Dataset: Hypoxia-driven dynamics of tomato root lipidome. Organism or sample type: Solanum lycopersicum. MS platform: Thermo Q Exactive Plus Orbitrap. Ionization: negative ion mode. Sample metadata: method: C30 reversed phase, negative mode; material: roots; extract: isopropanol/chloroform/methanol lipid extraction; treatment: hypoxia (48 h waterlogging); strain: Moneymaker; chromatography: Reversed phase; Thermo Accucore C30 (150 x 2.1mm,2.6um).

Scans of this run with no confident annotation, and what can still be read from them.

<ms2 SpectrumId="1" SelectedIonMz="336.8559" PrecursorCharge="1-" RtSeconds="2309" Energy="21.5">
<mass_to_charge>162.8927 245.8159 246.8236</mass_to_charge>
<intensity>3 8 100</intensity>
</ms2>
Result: Reads as inorganic or metal-containing ion. Estimated probability 0.80.

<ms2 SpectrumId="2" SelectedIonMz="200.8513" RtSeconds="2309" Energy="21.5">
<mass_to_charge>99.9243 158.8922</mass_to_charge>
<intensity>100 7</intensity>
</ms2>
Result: Reads as inorganic or metal-containing ion. A better scan would help confirm this. Estimated probability 0.78. The spectrum may be mixed.

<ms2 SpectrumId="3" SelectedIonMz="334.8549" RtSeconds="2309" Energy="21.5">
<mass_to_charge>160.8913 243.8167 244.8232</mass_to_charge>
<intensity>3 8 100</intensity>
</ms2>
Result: Reads as inorganic or metal-containing ion. A better scan would help confirm this. Estimated probability 0.78.

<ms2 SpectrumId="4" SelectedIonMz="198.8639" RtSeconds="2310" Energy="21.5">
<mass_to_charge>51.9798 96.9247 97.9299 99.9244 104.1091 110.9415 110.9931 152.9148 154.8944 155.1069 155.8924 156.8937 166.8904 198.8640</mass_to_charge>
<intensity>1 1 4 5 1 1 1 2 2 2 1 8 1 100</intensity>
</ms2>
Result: Reads as inorganic or metal-containing ion. Estimated probability 0.80.

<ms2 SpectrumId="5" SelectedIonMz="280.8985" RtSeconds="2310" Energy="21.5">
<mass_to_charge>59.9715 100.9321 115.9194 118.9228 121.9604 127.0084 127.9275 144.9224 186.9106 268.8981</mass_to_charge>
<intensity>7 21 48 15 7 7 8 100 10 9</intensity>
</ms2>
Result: Reads as inorganic or metal-containing ion. Estimated probability 0.80.

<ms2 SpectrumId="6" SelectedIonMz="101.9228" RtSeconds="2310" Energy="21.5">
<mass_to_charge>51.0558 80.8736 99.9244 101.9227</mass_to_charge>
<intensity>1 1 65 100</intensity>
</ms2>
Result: Reads as inorganic or metal-containing ion. A better scan would help confirm this. Estimated probability 0.78. The spectrum may be mixed.

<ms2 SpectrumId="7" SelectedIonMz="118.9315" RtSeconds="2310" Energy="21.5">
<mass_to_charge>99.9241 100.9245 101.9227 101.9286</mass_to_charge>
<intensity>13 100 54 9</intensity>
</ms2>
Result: Reads as inorganic or metal-containing ion. Estimated probability 0.80. The spectrum may be mixed.

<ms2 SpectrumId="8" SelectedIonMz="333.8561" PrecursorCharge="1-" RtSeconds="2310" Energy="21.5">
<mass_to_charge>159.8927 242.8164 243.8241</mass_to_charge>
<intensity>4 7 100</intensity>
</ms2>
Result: Reads as inorganic or metal-containing ion. A better scan would help confirm this. Estimated probability 0.78.
